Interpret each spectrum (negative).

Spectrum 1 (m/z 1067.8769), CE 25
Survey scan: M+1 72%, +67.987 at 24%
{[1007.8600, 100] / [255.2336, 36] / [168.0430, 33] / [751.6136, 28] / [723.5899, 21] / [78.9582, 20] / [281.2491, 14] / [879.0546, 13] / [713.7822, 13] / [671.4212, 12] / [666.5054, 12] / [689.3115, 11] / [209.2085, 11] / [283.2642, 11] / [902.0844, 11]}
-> Tentative composition C62H120N2O9P-. Observed at 1000 s.

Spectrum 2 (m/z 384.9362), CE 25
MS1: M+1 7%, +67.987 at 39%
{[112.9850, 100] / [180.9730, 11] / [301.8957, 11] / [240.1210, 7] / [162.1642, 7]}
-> Likely salt cluster ion: C6O6F9Na2-. This scan alone may not settle the call. Estimated probability 0.94. Observed at 1000 s.

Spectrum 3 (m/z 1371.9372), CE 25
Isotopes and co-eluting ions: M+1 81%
{[253.2178, 100] [C16H29O2-] / [152.9954, 48] [C3H6O5P-] / [389.2121, 31] [C19H34O6P-] / [281.2503, 29] [C18H33O2-] / [78.9582, 25] / [671.4583, 21] / [798.9476, 14] / [1148.1538, 14] / [87.1126, 12]}
-> Tentative composition C75H137O17P2-. This scan alone may not settle the call. Estimated probability 0.72. Observed at 1000 s.

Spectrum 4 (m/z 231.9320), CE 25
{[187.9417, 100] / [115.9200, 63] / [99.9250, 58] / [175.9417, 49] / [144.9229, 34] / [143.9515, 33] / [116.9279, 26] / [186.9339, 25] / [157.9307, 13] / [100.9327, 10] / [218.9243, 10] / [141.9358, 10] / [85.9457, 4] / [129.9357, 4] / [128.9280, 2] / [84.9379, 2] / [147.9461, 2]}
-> Likely inorganic or metal-containing ion. Estimated probability 0.80. Observed at 1001 s.

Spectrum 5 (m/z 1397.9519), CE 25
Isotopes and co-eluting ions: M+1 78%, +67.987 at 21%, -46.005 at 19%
{[253.2181, 100] [C16H29O2-] / [255.2329, 95] [C16H31O2-] / [281.2500, 85] [C18H33O2-] / [152.9955, 84] [C3H6O5P-] / [1397.9392, 52] [precursor] / [78.9581, 46] / [279.2339, 37] [C18H31O2-] / [391.2260, 29] [C19H36O6P-] / [227.2026, 28] [C14H27O2-] / [803.4194, 24] / [389.2090, 23] / [831.4537, 22] / [417.2378, 20] / [153.0079, 20] / [971.0459, 15] / [669.4481, 15] / [420.0389, 14] [C15H18O10P2-•] / [488.9733, 12]}
-> Tentative composition C77H139O17P2-. This scan alone may not settle the call. Estimated probability 0.75. Observed at 1003 s.

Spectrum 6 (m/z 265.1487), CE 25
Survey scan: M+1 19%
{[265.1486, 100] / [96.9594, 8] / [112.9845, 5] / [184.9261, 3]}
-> Tentative composition C12H25O4S-. This scan alone may not settle the call. Observed at 1004 s.

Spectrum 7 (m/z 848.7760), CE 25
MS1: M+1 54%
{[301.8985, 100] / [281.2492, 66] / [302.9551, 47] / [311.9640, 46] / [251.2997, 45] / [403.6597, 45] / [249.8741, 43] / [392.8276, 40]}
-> Tentative composition C53H102NO6-. This scan alone may not settle the call. Some main peaks are unassigned, so the spectrum may be mixed. Observed at 1004 s.

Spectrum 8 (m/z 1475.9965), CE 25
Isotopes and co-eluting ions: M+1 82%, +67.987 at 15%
{[281.2495, 100] [C18H33O2-] / [279.2339, 44] [C18H31O2-] / [1475.9969, 35] [precursor] / [152.9955, 23] [C3H6O5P-] / [857.4722, 18] / [417.2429, 15] [C21H38O6P-] / [855.4633, 15] / [78.9582, 8] / [415.2267, 8] [C21H36O6P-] / [281.2140, 5] / [593.2320, 3] / [134.9852, 3] / [282.2543, 3] / [254.9458, 3] / [740.5209, 2] / [753.5294, 2] / [540.5578, 2] / [253.2188, 2]}
-> Tentative composition C83H145O17P2-. Estimated probability 0.64. Observed at 1005 s.

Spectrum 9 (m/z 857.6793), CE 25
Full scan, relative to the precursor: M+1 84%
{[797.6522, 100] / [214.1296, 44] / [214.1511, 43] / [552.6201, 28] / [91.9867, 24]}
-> Tentative composition C48H94N2O8P-. This scan alone may not settle the call. Observed at 1006 s.

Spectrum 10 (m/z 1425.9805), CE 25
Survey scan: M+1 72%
{[281.2493, 100] [C18H33O2-] / [253.2181, 76] [C16H29O2-] / [152.9955, 69] [C3H6O5P-] / [279.2338, 64] [C18H31O2-] / [78.9581, 42] / [1425.9778, 32] [precursor] / [389.2112, 20] [C19H34O6P-] / [255.2342, 18] [C16H31O2-] / [417.2398, 18] / [415.2256, 17] [C21H36O6P-] / [697.4818, 16] / [671.4730, 14] / [282.2533, 13] / [407.2215, 9] [C19H36O7P-] / [433.2390, 7] [C28H33O4-] / [435.2527, 6] [C21H40O7P-] / [391.2263, 5] [C19H36O6P-] / [256.2386, 5]}
-> Tentative composition C79H143O17P2-. Estimated probability 0.69. Observed at 1006 s.

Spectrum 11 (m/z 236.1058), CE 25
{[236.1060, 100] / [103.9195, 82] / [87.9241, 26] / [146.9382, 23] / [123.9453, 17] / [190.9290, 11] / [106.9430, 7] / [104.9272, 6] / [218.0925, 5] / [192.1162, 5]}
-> Likely inorganic or metal-containing ion. Estimated probability 0.80. The spectrum may be mixed. Observed at 1007 s.

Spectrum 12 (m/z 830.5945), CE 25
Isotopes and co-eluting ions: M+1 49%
{[281.2493, 100] [C18H33O2-] / [770.5776, 23] / [419.7752, 15] / [205.9641, 10]}
-> Probably PC 36:2, C44H84NO8P, as [M+HCOO]-. Estimated probability 0.81. Observed at 1007 s.

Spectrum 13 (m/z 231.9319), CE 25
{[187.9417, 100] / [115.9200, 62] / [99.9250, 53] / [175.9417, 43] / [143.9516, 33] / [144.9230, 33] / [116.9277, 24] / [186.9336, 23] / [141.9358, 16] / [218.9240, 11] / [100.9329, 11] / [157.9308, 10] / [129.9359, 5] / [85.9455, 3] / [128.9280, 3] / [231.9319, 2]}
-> Likely inorganic or metal-containing ion. Estimated probability 0.80. Observed at 1008 s.

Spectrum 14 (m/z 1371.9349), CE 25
{[253.2188, 100] [C16H29O2-] / [152.9958, 43] [C3H6O5P-] / [301.9474, 41] / [389.2118, 41] [C19H34O6P-] / [915.3270, 24] / [611.8074, 23] / [889.6818, 22] [C53H93O10-] / [125.9126, 19]}
-> Tentative composition C75H137O17P2-. This scan alone may not settle the call. Estimated probability 0.72. Observed at 1008 s.

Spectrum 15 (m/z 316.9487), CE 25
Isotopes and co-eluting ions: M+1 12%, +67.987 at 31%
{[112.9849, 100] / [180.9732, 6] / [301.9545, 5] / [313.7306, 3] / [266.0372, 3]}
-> Likely inorganic or metal-containing ion. Estimated probability 0.65. Observed at 1009 s.

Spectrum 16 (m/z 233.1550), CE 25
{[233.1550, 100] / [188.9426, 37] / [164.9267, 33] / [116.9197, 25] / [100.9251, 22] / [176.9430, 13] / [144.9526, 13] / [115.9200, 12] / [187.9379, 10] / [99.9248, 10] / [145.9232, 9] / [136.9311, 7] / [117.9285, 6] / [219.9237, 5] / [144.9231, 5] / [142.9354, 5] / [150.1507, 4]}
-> Likely inorganic or metal-containing ion. Estimated probability 0.80. The spectrum may be mixed. Observed at 1010 s.

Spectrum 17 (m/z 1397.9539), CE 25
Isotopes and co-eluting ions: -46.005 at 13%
{[253.2177, 100] [C16H29O2-] / [281.2495, 72] [C18H33O2-] / [152.9948, 56] / [1397.9615, 55] [precursor] / [255.2327, 51] [C16H31O2-] / [279.2343, 47] [C18H31O2-] / [214.9568, 42] / [389.2102, 27] [C19H34O6P-] / [669.4484, 21] / [456.3503, 20] / [275.9617, 20] / [648.7990, 20] / [391.3994, 19] / [370.1877, 19] / [242.1539, 18]}
-> Tentative composition C77H139O17P2-. Estimated probability 0.77. Observed at 1010 s.

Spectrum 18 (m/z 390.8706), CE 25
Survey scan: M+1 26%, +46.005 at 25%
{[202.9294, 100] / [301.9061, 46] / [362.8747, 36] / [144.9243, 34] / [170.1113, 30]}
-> Likely inorganic or metal-containing ion. Estimated probability 0.80. Observed at 1011 s.

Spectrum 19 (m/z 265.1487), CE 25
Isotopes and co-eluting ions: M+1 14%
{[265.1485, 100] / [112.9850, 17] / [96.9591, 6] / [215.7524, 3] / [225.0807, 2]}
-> Tentative composition C12H25O4S-. This scan alone may not settle the call. Observed at 1011 s.

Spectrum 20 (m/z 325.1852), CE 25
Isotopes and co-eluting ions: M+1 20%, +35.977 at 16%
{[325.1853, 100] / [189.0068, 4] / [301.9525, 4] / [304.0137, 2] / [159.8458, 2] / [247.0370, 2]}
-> Tentative composition C20H26N2P-. Possibly formed in the source. Observed at 1012 s.

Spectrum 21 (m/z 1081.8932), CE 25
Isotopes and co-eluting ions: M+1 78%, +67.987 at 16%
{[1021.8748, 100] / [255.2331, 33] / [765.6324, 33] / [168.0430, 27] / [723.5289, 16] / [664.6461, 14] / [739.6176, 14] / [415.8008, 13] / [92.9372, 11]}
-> Composition C63H122N2O9P-; not identified further. Observed at 1012 s.

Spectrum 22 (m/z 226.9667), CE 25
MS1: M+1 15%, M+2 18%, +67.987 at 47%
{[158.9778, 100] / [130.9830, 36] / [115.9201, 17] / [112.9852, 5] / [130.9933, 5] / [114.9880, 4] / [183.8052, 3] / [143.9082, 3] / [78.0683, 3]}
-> Likely inorganic or metal-containing ion. Estimated probability 0.80. Observed at 1014 s.

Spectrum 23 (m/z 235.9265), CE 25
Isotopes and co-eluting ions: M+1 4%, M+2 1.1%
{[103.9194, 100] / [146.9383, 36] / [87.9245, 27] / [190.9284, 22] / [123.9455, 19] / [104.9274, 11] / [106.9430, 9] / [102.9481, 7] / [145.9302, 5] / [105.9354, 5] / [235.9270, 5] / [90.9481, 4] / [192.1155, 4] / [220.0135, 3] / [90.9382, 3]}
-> Likely inorganic or metal-containing ion. Estimated probability 0.80. Observed at 1014 s.

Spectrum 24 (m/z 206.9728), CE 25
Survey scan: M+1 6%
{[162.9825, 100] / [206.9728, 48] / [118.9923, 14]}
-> Likely inorganic or metal-containing ion. Estimated probability 0.80. Observed at 1015 s.

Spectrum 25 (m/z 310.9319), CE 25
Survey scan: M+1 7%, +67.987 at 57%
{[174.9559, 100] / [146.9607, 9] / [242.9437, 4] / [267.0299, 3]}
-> Likely inorganic or metal-containing ion. Estimated probability 0.80. Observed at 1015 s.

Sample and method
Organism: Homo sapiens
Acquired on: ABI Sciex 6600 TripleTOF
Strain: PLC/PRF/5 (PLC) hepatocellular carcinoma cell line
Genotype: circLARP2 knockout
Material: Cultured cells
Sample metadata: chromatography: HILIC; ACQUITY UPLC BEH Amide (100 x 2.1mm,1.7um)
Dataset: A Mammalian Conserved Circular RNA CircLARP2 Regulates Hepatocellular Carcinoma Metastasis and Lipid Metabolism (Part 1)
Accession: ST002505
